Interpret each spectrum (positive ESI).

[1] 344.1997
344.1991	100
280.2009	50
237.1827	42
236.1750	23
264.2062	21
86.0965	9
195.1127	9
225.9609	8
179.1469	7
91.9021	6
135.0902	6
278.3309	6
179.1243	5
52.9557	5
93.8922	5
Candidate ion formulas, none certain: C16H30N3O3S+ 0.53. If right, neutral C16H29N3O3S, [M+H]+. If C16H30N3O3S+: peaks explained: 280.2009 C15H26N3O2+, 264.2062 C15H26N3O+, 236.1750 C13H22N3O+, 195.1127 C10H15N2O2+, 86.0965 C5H12N+. Retention 285 s.

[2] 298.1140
152.0562	100	C5H6N5O+
226.0392	11
229.2387	6
155.0759	6
124.0313	6
94.0946	6
148.0273	6
179.0987	5
264.3040	5
85.8665	5
273.7740	5
Ion formula probably C11H16N5O5+. Retention 285 s.

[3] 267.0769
267.0768	100	C10H16N2NaO3S+ (precursor)
203.0786	53	C9H12N2NaO2+ (loss of CH4OS)
176.0557	9	C7H9N2NaO2+•
179.1516	5
135.0908	4	C8H11N2+
205.0430	4
179.1291	4
179.8544	4
78.9739	4
191.7851	4
72.0996	4
54.9655	3
Ion formula probably C10H16N2NaO3S+. Retention 287 s.
Possible structures for C10H16N2O3S [M+Na]+ (probability): 12% Cyclo(L-Pro-OMet), C[S+]([O-])CCC1NC(=O)C2CCCN2C1=O | 88% other

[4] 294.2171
294.2169	100	C16H28N3O2+ (precursor)
209.1280	23	C11H17N2O2+ (loss of C5H11N)
84.0809	13	C5H10N+
86.0965	7	C5H12N+
179.1506	5
211.0930	3
179.1419	3	C12H19O+
179.8664	3
155.0875	3
94.0868	3
81.8696	3
229.8501	3
179.1599	3
289.7218	3
50.9379	2
Ion formula probably C16H28N3O2+. Retention 288 s.

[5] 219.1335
60.0448	100	C2H6NO+
132.1015	45	C6H14NO2+ (loss of C3H5NO2)
86.0964	33	C5H12N+
173.1278	21	C8H17N2O2+ (loss of CH2O2)
219.1332	8	C9H19N2O4+ (precursor)
179.1420	5
121.0281	4
Tentatively Serylleucine, CC(C)CC(NC(=O)C(N)CO)C(=O)O or a related isomer (C9H18N2O4, [M+H]+). Class: Carboxylic acids and derivatives. Retention 288 s.
Possible structures for C9H18N2O4 [M+H]+ (probability): 64% Serylleucine, CC(C)CC(NC(=O)C(N)CO)C(=O)O | 5% Ser-Ile, CCC(C)C(NC(=O)C(N)CO)C(=O)O | 31% other

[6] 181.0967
181.0966	100	C9H13N2O2+ (precursor)
153.1382	15
125.0707	9	C6H9N2O+ (loss of C3H4O)
70.0654	8	C4H8N+
84.0809	5	C5H10N+ (loss of C4H3NO2)
167.0809	4	C8H11N2O2+ (loss of CH2)
153.1016	3	C8H13N2O+ (loss of CO)
108.0441	3	C6H6NO+ (loss of C3H7NO)
163.1226	2
84.0445	2	C4H6NO+ (loss of C5H7NO)
164.1066	1
150.1146	1
151.0498	1	C7H7N2O2+ (loss of C2H6)
82.0652	1	C5H8N+ (loss of C4H5NO2)
Composition C9H13N2O2+; not identified further. Retention 289 s.

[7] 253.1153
253.1151	100	C10H18N2NaO4+ (precursor)
165.0995	31	C7H14N2NaO+ (loss of C3H4O3)
166.0839	8	C7H13NNaO2+ (loss of C3H5NO2)
226.1197	4
211.1045	3	C8H16N2NaO3+ (loss of C2H2O)
179.1406	3
123.9989	2
155.0784	2	C5H12N2NaO2+ (loss of C5H6O2)
123.9941	2
235.1053	2	C10H16N2NaO3+ (loss of H2O)
179.8573	2
127.9756	2
86.0775	2
Likely N,N'-Diacetyl-lysine, CC(=O)NCCCCC(NC(C)=O)C(=O)O (C10H18N2O4, [M+Na]+). Class: Carboxylic acids and derivatives. Retention 293 s.
Possible structures for C10H18N2O4 [M+Na]+ (probability): 78% N,N'-Diacetyl-lysine, CC(=O)NCCCCC(NC(C)=O)C(=O)O | 22% other

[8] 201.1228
86.0965	100	C5H12N+
60.0448	62	C2H6NO+
201.1226	36	C9H17N2O3+ (precursor)
173.1281	31	C8H17N2O2+ (loss of CO)
153.1014	17	C8H13N2O+ (loss of CH4O2)
128.1067	13	C7H14NO+ (loss of C2H3NO2)
156.1016	11	C8H14NO2+ (loss of CH3NO)
183.1124	11	C9H15N2O2+ (loss of H2O)
87.0553	11	C3H7N2O+
114.0910	7	C6H12NO+ (loss of C3H5NO2)
102.0548	6	C4H8NO2+ (loss of C5H9NO)
84.0810	5	C5H10N+
179.1400	5
75.9894	4
85.8662	4
155.0778	4
72.0449	4	C3H6NO+
Likely formula C9H16N2O3 ([M+H]+, ion C9H17N2O3+). Class: Carboxylic acids and derivatives. Retention 296 s.
Possible structures (probability): 30% CC(C)CC1N=C(O)C(CO)N=C1O as [M+H]+ | 14% Cyclo-(Ile-Ser), CCC(C)C1NC(=O)C(CO)NC1=O as [M+H]+ | 5% Serylleucine, CC(C)CC(NC(=O)C(N)CO)C(=O)O as [M+H-H2O]+ | 51% other

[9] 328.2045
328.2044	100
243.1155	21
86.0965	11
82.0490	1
Candidate ion formulas, none certain: C16H30N3O2S+ 0.67. If right, neutral C16H29N3O2S, [M+H]+. If C16H30N3O2S+: fragment formulas: 243.1155 C11H19N2O2S+, 86.0965 C5H12N+. Retention 296 s.

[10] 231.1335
126.0910	100	C7H12NO+
84.0809	25	C5H10N+
213.1050	15
137.1070	11	C8H13N2+ (loss of C2H6O4)
114.0910	10	C6H12NO+
189.1231	7	C8H17N2O3+ (loss of C2H2O)
171.1485	6
213.1224	5	C10H17N2O3+ (loss of H2O)
100.0755	5	C5H10NO+
Likely N,N'-Diacetyl-lysine, CC(=O)NCCCCC(NC(C)=O)C(=O)O (C10H18N2O4, [M+H]+). Class: Carboxylic acids and derivatives. Retention 298 s.
Possible structures for C10H18N2O4 [M+H]+ (probability): 75% N,N'-Diacetyl-lysine, CC(=O)NCCCCC(NC(C)=O)C(=O)O | 25% other

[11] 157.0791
157.0791	100	C7H13N2S+ (precursor)
109.0758	42	C6H9N2+ (loss of CH4S)
57.0704	19	C4H9+
85.0843	15
84.0809	12	C5H10N+ (loss of C2H3NS)
96.0682	8
101.0960	8
83.0857	6	C6H11+ (loss of CH2N2S)
97.0284	6
139.0386	3
86.0965	2	C5H12N+ (loss of C2HNS)
55.0547	2	C4H7+
110.0835	2
69.0702	2	C5H9+ (loss of C2H4N2S)
100.0757	2
111.0548	2
Likely formula C7H12N2S ([M+H]+, ion C7H13N2S+). Retention 299 s.

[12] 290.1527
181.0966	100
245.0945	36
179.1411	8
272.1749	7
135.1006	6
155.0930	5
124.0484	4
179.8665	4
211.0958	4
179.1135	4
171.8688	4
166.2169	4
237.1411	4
Candidate ion formulas, none certain: C12H24N3O3S+ 0.21. Precursor loses C2H7N to 245.0945. Retention 299 s.

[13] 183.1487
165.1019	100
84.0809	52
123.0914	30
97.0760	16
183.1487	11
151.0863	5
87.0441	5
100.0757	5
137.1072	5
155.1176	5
Composition C10H19N2O+; not identified further. Retention 301 s.

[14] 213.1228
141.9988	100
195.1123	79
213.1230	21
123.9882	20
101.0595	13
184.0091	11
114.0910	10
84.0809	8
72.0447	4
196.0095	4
Ion formula probably C10H17N2O3+. Retention 301 s.

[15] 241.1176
241.1177	100	C11H17N2O4+ (precursor)
223.1075	39	C11H15N2O3+ (loss of H2O)
223.1433	20
205.0966	18	C11H13N2O2+ (loss of 2 H2O)
70.0654	14	C4H8N+
181.0961	12	C9H13N2O2+ (loss of C2H4O2)
163.0863	12	C9H11N2O+ (loss of C2H6O3)
179.1359	11
84.0811	11	C5H10N+
179.8687	8
179.1442	8
85.8697	7
124.0473	6
135.1007	6
104.8601	6
134.0028	5
130.0861	5	C6H12NO2+
52.0808	5
228.0795	5
52.9126	5
66.0487	5
Ion formula probably C11H17N2O4+. Retention 310 s.

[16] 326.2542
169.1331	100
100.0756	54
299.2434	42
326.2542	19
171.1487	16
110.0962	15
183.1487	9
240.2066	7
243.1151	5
Candidate ion formulas, none certain: C16H32N5O2+ 0.66. If right, neutral C16H31N5O2, [M+H]+. If C16H32N5O2+: peaks explained: 299.2434 C15H31N4O2+, 240.2066 C13H26N3O+, 183.1487 C10H19N2O+, 171.1487 C9H19N2O+, 169.1331 C9H17N2O+, 110.0962 C7H12N+, 100.0756 C5H10NO+. Precursor loses HCN to 299.2434. Retention 311 s.

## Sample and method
Run type: pooled QC
Method: positive ionization, MS/MS, C18 HPLC-HRMS
Title: Comparative metabolomics with Metaboseek reveals functions of peroxisomal alpha-oxidation in C. elegans
Repository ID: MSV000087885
